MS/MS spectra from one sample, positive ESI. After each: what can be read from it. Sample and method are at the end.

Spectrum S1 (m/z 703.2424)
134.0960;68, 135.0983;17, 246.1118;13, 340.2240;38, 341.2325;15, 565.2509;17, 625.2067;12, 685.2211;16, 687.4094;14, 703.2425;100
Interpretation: By mass alone: 134.0960 C9H12N+. Formula: undetermined. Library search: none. tR 5.6 min.

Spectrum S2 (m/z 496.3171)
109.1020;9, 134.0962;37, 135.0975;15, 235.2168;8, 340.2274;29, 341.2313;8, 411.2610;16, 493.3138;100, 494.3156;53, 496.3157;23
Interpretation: By mass alone: 134.0962 C9H12N+, 109.1020 C8H13+. Formula: undetermined. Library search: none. tR 5.5 min.

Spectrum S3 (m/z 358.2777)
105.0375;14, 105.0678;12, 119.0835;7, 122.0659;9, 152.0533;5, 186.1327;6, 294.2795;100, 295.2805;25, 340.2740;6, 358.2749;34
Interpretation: Tentative formulas, best first: C20H40NO2S+ (36% of fragment height). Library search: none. tR 5.6 min.

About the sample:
Sample origin: Cyanobacteria
Mass spectrometer: maXis
Data set: Cyanobacteria Plate 32 33 34
Accession: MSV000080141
